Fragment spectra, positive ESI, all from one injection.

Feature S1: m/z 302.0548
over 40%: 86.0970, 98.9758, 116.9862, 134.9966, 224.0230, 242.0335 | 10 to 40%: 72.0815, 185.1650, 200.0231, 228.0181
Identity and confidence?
Losses from the precursor: C2H4O2 to 242.0335, C8H13NO5 to 98.9758. Fragments with one fitting formula: 86.0970 C5H12N+. Commonly read as 86.0970 (leucine or isoleucine immonium), though other structures fit. Formula: undetermined. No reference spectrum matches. It comes off at 5.0 min.

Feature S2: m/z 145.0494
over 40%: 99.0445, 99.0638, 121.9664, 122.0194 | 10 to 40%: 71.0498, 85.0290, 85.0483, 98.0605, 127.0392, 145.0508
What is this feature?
Best ion formula, uncertain: C6H9O4+. Much of the strong signal is not assigned to this ion. It comes off at 5.1 min.

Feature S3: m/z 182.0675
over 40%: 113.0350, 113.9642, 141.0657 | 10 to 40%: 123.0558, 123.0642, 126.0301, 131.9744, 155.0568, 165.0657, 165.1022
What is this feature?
C6H8N5O2+; most likely C6H7N5O2 as [M+H]+. No structure assigned. This scan alone may not settle the call. (p = 0.89). It comes off at 5.1 min.
Peak formulas, by exact mass: 113.0350 C4H5N2O2+ (C2H3N3 lost) | 126.0301 C4H4N3O2+ (C2H4N2 lost) | 155.0568 C5H7N4O2+ (HCN lost) | 165.0657 C6H7N5O+•

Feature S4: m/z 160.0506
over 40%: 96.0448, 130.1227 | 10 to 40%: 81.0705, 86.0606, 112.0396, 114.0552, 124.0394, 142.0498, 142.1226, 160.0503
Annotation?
Best ion formula, uncertain: C8H6N3O+. Another ion of the same compound would help confirm this. Much of the strong signal is not assigned to this ion. It comes off at 5.1 min.

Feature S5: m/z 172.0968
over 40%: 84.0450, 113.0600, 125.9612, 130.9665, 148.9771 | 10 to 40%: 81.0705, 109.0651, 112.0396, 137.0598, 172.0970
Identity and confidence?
C8H14NO3+; most likely C8H13NO3 as [M+H]+. No structure assigned. (p = 0.71). It comes off at 5.1 min.
Peak formulas, by exact mass: 81.0705 C6H9+ (C2H5NO3 lost) | 84.0450 C4H6NO+ (C4H8O2 lost) | 109.0651 C7H9O+ (CH5NO2 lost) | 112.0396 C5H6NO2+ (C3H8O lost) | 113.0600 C6H9O2+ (C2H5NO lost) | 137.0598 C8H9O2+ (H2O + NH3 lost) | 172.0970 precursor

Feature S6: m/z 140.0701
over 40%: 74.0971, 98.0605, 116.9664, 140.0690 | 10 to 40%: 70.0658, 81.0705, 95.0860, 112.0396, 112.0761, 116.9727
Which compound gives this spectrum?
Losses from the precursor: CO to 112.0761, C2H4 to 112.0396, C2H2O to 98.0605. Fragments with one fitting formula: 112.0761 C6H10NO+, 112.0396 C5H6NO2+, 98.0605 C5H8NO+. Formula: undetermined. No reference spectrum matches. It comes off at 5.2 min.

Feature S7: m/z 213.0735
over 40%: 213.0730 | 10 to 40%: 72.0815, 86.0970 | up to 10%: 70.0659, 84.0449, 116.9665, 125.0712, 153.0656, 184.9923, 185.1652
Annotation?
Fragments with one fitting formula: 84.0449 C4H6NO+. Formula: undetermined. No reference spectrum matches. It comes off at 5.2 min.

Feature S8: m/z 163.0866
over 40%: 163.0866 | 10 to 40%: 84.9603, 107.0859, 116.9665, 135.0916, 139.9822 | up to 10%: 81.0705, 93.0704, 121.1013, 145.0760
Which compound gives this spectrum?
C9H11N2O+; most likely C9H10N2O as [M+H]+. No structure assigned. It comes off at 5.2 min.

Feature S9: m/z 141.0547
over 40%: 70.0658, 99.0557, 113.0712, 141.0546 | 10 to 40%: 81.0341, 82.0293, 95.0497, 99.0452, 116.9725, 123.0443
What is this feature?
Losses from the precursor: H2O to 123.0443, C2H2O to 99.0452, CH2O2 to 95.0497, C2H4O2 to 81.0341. Fragments with one fitting formula: 123.0443 C7H7O2+, 99.0557 C4H7N2O+, 95.0497 C6H7O+, 82.0293 C4H4NO+, 81.0341 C5H5O+. Formula: undetermined. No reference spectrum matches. It comes off at 5.2 min.

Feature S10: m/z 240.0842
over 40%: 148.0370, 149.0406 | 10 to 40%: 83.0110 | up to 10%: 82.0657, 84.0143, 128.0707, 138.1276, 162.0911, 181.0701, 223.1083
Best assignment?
Best ion formula, uncertain: C9H15NNaO5+. Another ion of the same compound would help confirm this. It comes off at 5.3 min.

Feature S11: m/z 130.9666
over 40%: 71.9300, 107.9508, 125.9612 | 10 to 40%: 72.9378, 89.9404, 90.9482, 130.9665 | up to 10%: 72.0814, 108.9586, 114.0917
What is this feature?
Likely inorganic or metal-containing ion. (p = 0.80). It comes off at 5.3 min.

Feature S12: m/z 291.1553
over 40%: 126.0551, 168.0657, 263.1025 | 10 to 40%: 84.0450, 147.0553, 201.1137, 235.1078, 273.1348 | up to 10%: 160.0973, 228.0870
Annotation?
Best ion formula, uncertain: C12H23N2O6+. This scan alone may not settle the call. It comes off at 5.3 min.

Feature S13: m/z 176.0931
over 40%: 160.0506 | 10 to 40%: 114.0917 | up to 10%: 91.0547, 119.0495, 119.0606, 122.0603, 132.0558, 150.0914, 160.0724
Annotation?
Fragments with one fitting formula: 132.0558 C7H6N3+, 114.0917 C6H12NO+. Formula: undetermined. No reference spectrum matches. It comes off at 5.3 min.

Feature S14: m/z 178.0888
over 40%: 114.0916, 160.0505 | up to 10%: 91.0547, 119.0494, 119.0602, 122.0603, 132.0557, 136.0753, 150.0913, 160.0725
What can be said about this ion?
Fragments with one fitting formula: 114.0916 C6H12NO+. Formula: undetermined. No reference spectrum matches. It comes off at 5.3 min.

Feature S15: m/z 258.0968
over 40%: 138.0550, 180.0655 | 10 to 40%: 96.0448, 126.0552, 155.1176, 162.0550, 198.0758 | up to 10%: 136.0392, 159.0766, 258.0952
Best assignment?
Best ion formula, uncertain: C11H16NO6+. Another ion of the same compound would help confirm this. (p = 0.52). It comes off at 5.3 min.
Peak formulas, by exact mass: 96.0448 C5H6NO+ | 126.0552 C6H8NO2+ | 136.0392 C7H6NO2+ | 138.0550 C7H8NO2+ | 162.0550 C9H8NO2+ (C2H8O4 lost) | 180.0655 C9H10NO3+ (C2H6O3 lost) | 198.0758 C9H12NO4+ (C2H4O2 lost) | 258.0952 precursor

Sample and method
Species: Streptomyces sp. 11-1-2
Acquired on: Q Exactive
Material: agar culture ethyl acetate extract
Time: 14 days
Genotype: wild type
Medium: yeast extract-malt extract-starch agar
Strain: 11-1-2
Project: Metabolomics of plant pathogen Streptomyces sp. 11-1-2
Keywords: Streptomyces, Phytotoxin, Plant pathogen, metabolomics
Accession: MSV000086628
